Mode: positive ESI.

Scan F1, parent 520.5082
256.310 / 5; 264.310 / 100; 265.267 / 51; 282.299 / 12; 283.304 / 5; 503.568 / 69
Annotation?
Composition C34H66NO2+; not identified further. A better scan would help confirm this. Much of the strong signal is not assigned to this ion. Observed at 56.3 min.

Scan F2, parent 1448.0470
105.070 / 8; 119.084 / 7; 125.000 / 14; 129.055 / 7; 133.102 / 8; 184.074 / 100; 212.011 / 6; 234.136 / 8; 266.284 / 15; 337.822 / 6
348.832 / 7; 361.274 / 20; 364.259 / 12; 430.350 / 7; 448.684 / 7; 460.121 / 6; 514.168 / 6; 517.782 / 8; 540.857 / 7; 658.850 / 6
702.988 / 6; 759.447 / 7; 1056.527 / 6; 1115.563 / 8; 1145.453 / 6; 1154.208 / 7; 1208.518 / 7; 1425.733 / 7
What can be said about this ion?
Probably PE O-36:5, C41H74NO7P, as [2M+H]+. Another ion of the same compound would help confirm this. Observed at 56.4 min.

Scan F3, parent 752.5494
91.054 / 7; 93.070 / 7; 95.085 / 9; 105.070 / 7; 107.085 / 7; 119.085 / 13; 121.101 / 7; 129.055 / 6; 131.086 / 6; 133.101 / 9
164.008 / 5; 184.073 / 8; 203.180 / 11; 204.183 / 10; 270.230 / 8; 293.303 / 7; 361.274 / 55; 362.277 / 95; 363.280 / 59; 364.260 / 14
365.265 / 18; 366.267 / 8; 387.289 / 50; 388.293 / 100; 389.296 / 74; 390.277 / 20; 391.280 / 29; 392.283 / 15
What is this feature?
Fragments with one fitting formula: 133.101 C10H13+, 119.085 C9H11+, 95.085 C7H11+. Observed at 56.5 min.

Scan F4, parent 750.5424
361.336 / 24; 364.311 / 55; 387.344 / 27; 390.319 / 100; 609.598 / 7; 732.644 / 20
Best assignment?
Composition C43H77NO7P+; not identified further. A better scan would help confirm this. Observed at 56.6 min.

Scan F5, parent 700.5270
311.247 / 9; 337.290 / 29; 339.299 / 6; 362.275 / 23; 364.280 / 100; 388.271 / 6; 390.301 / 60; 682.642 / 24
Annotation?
Composition C39H75NO7P+; not identified further. A better scan would help confirm this. Observed at 56.8 min.

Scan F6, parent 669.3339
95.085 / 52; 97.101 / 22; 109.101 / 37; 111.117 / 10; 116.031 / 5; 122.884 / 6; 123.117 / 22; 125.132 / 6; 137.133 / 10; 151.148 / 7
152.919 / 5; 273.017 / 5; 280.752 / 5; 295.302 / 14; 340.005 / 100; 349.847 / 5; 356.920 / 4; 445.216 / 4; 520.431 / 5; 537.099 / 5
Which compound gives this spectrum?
Fragments with one fitting formula: 123.117 C9H15+, 109.101 C8H13+, 95.085 C7H11+. Observed at 56.9 min.

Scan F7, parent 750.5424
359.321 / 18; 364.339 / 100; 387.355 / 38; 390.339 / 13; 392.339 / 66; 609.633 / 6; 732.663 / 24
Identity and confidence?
Composition C43H77NO7P+; not identified further. A better scan would help confirm this. Much of the strong signal is not assigned to this ion. Observed at 57.6 min.

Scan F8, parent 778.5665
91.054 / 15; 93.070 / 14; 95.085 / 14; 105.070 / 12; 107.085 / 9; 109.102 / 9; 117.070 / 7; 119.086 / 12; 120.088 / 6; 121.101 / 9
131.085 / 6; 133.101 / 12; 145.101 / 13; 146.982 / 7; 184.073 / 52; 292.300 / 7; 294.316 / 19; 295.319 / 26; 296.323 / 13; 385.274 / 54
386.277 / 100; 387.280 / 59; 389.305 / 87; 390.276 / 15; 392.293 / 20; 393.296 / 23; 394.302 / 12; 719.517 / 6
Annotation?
Fragments with one fitting formula: 95.085 C7H11+, 93.070 C7H9+, 91.054 C7H7+. Observed at 58.5 min.

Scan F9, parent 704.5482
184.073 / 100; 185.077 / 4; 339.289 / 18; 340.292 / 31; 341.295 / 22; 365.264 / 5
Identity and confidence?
A weak lead: PE O-34:2, C39H76NO7P, [M+H]+. What was isolated is the M+2 isotope of that ion. Observed at 58.8 min.

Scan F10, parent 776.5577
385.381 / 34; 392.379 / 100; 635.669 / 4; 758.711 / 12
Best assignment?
Composition C45H79NO7P+; not identified further. A better scan would help confirm this. Much of the strong signal is not assigned to this ion. Observed at 58.8 min.

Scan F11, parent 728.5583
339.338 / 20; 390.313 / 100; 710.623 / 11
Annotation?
Ion C41H79NO7P+, likely [M+H]+ of C41H78NO7P; structure open. A better scan would help confirm this. Observed at 59.0 min.

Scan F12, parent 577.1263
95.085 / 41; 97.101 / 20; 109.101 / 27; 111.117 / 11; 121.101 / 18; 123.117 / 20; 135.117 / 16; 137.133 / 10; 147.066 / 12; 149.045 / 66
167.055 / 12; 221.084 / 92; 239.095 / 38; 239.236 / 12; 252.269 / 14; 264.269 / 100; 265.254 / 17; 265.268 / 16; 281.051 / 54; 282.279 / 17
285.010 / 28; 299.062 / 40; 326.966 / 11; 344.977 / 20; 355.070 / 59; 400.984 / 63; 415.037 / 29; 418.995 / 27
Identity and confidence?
Fragments with one fitting formula: 109.101 C8H13+, 97.101 C7H13+, 95.085 C7H11+. Observed at 59.1 min.

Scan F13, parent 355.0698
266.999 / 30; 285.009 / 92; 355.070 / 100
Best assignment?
Likely siloxane background ion. Observed at 59.2 min.

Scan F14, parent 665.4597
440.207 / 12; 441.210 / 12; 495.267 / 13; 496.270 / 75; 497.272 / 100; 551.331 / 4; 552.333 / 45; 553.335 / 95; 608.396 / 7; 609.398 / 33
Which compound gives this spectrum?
Neutral losses: C4H8 to 609.398. Best ion formula, uncertain: C42H64O4P+. What was isolated is the M+2 isotope of that ion. Observed at 59.2 min.

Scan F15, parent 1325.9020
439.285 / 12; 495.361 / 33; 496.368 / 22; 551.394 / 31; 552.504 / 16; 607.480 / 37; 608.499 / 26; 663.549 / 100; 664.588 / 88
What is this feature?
Best ion formula, uncertain: C84H127O8P2+. Another ion of the same compound would help confirm this. Much of the strong signal is not assigned to this ion. Observed at 59.4 min.

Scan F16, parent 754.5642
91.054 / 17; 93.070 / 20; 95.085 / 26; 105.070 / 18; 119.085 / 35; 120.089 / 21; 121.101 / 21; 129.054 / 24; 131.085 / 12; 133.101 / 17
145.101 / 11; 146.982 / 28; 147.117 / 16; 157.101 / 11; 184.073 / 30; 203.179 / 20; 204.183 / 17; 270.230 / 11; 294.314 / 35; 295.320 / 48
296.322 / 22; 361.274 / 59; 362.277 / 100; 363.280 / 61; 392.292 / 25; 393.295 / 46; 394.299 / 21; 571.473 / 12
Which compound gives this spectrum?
Fragments with one fitting formula: 129.054 C6H9O3+, 119.085 C9H11+, 95.085 C7H11+. Observed at 59.4 min.

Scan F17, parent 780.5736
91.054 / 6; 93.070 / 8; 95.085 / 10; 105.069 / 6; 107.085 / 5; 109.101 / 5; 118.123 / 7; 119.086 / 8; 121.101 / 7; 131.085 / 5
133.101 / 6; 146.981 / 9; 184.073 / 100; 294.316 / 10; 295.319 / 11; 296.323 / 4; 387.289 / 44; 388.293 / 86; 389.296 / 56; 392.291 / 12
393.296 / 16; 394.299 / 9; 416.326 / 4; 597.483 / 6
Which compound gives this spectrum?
Fragments with one fitting formula: 119.086 C9H11+, 95.085 C7H11+, 93.070 C7H9+. Observed at 59.5 min.

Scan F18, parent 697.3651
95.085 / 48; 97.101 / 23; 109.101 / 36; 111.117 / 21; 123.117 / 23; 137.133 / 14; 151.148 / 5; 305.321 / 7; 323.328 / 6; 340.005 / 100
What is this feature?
Fragments with one fitting formula: 109.101 C8H13+, 97.101 C7H13+, 95.085 C7H11+. Observed at 59.8 min.

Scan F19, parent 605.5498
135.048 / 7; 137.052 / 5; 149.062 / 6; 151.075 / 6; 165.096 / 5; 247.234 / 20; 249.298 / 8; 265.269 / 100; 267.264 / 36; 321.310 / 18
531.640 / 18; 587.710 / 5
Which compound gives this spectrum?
Composition C39H73O4+; not identified further. A better scan would help confirm this. Observed at 59.9 min.

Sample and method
Species: Homo sapiens
Mass spectrometer: LTQ Orbitrap Velos
Preparation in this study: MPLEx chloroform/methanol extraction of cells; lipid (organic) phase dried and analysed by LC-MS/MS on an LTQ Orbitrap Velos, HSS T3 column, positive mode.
Material: primary lung fibroblasts
Treatment: icMERS-CoV infection
Method: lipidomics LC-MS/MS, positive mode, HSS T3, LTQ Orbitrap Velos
Time: 36 h
Title: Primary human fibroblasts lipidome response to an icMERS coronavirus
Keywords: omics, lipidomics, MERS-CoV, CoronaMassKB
